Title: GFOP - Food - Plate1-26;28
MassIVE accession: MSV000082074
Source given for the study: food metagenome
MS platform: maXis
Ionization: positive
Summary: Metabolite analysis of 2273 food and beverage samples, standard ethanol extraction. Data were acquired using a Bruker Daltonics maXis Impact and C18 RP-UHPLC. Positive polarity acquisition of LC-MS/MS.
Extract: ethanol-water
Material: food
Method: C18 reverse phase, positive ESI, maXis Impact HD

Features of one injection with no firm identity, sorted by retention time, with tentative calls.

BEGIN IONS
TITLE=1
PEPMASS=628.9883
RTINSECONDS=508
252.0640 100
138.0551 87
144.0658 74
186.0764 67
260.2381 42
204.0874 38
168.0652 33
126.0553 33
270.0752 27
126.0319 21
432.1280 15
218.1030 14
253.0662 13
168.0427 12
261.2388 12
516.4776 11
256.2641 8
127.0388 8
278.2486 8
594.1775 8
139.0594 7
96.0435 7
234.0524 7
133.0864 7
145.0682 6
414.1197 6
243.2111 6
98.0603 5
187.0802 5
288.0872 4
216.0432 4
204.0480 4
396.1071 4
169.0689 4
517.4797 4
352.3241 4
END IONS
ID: Small ions: 144.0658 C6H10NO3+, 138.0551 C7H8NO2+, 133.0864 C6H13O3+, 127.0388 C6H7O3+, 126.0553 C6H8NO2+, 98.0603 C5H8NO+.

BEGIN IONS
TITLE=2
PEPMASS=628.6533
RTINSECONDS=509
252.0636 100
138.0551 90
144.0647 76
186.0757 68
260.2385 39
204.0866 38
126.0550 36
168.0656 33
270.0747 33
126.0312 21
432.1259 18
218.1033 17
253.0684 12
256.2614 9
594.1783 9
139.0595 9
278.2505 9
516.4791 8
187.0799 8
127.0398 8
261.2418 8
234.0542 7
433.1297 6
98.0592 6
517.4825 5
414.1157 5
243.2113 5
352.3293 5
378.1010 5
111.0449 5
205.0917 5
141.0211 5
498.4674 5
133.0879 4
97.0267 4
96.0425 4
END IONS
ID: Small ions: 168.0656 C8H10NO3+, 144.0647 C6H10NO3+, 138.0551 C7H8NO2+, 126.0550 C6H8NO2+.

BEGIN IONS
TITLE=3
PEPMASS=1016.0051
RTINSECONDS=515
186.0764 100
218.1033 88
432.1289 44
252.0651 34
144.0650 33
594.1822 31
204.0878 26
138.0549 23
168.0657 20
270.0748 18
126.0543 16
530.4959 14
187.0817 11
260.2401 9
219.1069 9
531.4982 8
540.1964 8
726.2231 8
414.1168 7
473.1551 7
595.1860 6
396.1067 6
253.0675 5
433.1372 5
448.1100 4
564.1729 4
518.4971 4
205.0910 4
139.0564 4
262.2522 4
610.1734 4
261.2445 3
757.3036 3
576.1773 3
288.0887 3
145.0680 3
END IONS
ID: Small ions: 168.0657 C8H10NO3+, 144.0650 C6H10NO3+, 138.0549 C7H8NO2+.

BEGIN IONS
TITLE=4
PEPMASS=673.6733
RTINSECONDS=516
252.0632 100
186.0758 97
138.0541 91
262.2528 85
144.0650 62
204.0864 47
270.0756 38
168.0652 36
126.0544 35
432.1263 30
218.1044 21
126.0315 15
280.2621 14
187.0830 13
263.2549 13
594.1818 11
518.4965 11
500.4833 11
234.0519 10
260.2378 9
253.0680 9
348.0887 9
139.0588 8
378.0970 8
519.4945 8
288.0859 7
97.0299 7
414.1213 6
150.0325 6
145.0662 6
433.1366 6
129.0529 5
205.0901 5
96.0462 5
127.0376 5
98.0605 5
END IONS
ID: Small ions: 144.0650 C6H10NO3+, 98.0605 C5H8NO+.

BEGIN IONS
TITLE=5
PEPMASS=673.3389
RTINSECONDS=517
252.0637 100 C15H10NO3+
262.2540 79
138.0547 79 C7H8NO2+
186.0764 73 C8H12NO4+
144.0660 67 C6H10NO3+
204.0868 43 C8H14NO5+
168.0662 39
126.0557 36
432.1295 31
270.0727 27 C12H14O7+•
218.1015 23 C9H16NO5+
280.2664 17
126.0313 16 C6H6O3+•
263.2575 14
168.0421 13 C8H8O4+•
518.4962 12
594.1859 12
187.0798 11
288.0851 11 C15H14NO5+
173.0451 9 C7H9O5+
519.4986 9
528.4838 8
414.1187 8
98.0597 8 C5H8NO+
253.0673 8
127.0399 8
96.0445 7 C5H6NO+
577.5261 7
145.0685 7
250.2528 7 C17H32N+
271.0772 7
575.5132 6
260.2363 6 C18H30N+
97.0306 6
502.4966 5
140.0689 5
END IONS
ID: [M+H]+ of C28H52N2O16; best candidate, uncertain: CC(=O)NC1C(OCCOCCOCC(C)COCCOCCOC2OC(CO)C(O)C(O)C2NC(C)=O)OC(CO)C(O)C1O. (p = 0.64).
Structure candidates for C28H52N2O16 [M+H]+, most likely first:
0.64 CC(=O)NC1C(OCCOCCOCC(C)COCCOCCOC2OC(CO)C(O)C(O)C2NC(C)=O)OC(CO)C(O)C1O
0.36 other

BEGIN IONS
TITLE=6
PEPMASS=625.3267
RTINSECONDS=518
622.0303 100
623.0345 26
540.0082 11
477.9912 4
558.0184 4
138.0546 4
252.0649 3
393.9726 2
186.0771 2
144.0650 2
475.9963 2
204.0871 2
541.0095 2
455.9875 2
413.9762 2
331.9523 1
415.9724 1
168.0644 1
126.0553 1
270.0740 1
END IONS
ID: Best ion formula, uncertain: C31H55KO8P+. This ion alone may not settle the call. Much of the strong signal is not assigned to this ion.

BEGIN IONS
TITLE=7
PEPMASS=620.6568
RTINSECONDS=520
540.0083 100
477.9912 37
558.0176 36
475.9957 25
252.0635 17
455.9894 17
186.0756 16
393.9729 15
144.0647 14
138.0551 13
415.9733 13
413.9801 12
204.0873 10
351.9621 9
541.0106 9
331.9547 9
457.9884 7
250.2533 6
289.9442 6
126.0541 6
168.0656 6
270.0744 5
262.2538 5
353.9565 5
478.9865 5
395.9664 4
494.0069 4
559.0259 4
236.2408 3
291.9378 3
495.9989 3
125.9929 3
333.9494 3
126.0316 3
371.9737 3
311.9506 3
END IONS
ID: Small ions: 168.0656 C8H10NO3+, 144.0647 C6H10NO3+, 138.0551 C7H8NO2+.

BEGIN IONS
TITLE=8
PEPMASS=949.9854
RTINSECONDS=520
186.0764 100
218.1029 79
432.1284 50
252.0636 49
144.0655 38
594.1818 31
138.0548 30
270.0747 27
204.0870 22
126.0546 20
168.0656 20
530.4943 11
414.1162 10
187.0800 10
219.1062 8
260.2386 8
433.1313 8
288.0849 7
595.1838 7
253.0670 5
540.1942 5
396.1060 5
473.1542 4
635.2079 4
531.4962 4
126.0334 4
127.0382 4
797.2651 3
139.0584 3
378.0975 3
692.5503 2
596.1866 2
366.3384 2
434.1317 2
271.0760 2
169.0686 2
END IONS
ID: Small ions: 168.0656 C8H10NO3+, 144.0655 C6H10NO3+, 138.0548 C7H8NO2+.

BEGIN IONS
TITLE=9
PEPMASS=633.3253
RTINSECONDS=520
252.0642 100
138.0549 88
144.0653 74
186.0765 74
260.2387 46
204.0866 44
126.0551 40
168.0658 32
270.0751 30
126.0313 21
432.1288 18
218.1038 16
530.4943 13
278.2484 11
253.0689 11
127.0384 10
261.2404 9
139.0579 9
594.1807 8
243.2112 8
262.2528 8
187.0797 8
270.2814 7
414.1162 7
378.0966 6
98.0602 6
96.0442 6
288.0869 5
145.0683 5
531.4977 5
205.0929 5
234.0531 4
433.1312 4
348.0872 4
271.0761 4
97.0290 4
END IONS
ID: Small ions: 168.0658 C8H10NO3+, 144.0653 C6H10NO3+, 138.0549 C7H8NO2+, 126.0551 C6H8NO2+, 98.0602 C5H8NO+.

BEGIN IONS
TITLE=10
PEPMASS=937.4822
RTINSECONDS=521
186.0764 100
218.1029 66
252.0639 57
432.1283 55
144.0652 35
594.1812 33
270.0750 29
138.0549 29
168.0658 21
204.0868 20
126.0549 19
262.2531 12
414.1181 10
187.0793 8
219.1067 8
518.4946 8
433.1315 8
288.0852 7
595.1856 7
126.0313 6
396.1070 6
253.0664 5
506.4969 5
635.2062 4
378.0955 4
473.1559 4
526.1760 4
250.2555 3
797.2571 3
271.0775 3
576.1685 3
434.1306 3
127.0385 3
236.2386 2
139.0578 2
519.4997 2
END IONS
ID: Small ions: 168.0658 C8H10NO3+, 144.0652 C6H10NO3+, 138.0549 C7H8NO2+, 126.0549 C6H8NO2+.

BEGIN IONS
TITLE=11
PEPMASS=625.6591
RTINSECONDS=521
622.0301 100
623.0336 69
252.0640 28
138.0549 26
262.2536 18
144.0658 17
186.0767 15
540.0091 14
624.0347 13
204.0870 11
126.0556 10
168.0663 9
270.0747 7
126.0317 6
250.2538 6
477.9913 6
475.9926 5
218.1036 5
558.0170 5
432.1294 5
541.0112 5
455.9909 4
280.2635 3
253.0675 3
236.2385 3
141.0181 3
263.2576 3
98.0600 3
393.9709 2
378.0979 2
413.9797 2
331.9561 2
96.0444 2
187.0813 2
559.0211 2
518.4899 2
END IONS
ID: Small ions: 144.0658 C6H10NO3+, 138.0549 C7H8NO2+, 126.0556 C6H8NO2+.

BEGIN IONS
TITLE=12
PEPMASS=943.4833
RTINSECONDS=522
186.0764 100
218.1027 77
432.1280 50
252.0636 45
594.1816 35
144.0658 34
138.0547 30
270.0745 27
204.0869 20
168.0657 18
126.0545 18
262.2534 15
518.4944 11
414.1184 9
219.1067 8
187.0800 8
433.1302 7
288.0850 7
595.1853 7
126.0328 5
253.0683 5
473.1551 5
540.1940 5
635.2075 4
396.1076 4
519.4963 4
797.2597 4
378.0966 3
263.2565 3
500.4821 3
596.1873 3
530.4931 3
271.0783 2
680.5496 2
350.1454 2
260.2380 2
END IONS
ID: Small ions: 168.0657 C8H10NO3+, 144.0658 C6H10NO3+.

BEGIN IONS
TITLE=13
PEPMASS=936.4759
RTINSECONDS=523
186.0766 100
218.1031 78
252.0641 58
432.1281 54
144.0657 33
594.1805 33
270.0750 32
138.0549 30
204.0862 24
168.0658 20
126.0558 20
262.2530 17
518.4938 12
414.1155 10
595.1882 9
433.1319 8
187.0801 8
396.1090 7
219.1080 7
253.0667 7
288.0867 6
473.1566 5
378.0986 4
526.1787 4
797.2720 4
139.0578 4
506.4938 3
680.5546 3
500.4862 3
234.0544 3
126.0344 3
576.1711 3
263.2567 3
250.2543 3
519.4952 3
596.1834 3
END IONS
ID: Small ions: 168.0658 C8H10NO3+, 144.0657 C6H10NO3+, 138.0549 C7H8NO2+.

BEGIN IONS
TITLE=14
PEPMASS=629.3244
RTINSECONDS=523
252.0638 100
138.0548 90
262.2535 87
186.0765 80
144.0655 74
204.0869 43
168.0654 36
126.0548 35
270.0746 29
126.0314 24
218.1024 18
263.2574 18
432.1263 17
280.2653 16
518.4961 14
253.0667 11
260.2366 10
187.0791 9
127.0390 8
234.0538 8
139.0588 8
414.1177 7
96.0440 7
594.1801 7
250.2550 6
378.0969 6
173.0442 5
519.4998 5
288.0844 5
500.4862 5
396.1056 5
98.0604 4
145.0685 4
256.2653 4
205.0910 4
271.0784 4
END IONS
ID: Small ions: 168.0654 C8H10NO3+, 144.0655 C6H10NO3+, 138.0548 C7H8NO2+, 127.0390 C6H7O3+.

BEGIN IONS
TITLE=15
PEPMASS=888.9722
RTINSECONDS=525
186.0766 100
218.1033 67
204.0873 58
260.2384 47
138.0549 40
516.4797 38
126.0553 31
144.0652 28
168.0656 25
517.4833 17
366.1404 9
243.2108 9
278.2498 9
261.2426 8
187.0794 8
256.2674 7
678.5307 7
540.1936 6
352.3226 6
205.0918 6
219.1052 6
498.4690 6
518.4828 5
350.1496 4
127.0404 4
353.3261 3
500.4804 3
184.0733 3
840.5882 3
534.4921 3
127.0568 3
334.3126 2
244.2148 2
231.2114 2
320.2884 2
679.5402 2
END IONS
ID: Small ions: 168.0656 C8H10NO3+, 144.0652 C6H10NO3+, 138.0549 C7H8NO2+, 126.0553 C6H8NO2+.

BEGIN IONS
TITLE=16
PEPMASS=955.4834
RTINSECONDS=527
186.0766 100 C8H12NO4+
218.1031 77 C9H16NO5+
252.0641 38 C15H10NO3+
138.0548 35 C7H8NO2+
432.1273 32 C21H22NO9+
144.0650 31 C6H10NO3+
204.0855 27 C8H14NO5+
594.1837 23
270.0735 21 C12H14O7+•
168.0657 19 C8H10NO3+
126.0546 19 C6H8NO2+
219.1065 9
433.1301 9
187.0789 8
530.4949 7
595.1872 6
260.2368 5 C18H30N+
414.1170 5 C21H20NO8+
288.0867 5 C15H14NO5+
473.1558 5
448.1252 4
169.0717 4
139.0587 4
542.4944 4
96.0423 4
262.2509 3
286.0717 3
350.1443 3
540.2022 3
145.0684 3
127.0395 3
635.2121 3
188.0812 3
205.0895 3
271.0705 3
220.1066 3
END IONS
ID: Best ion formula, uncertain: C50H71N2O16+. (p = 0.52)
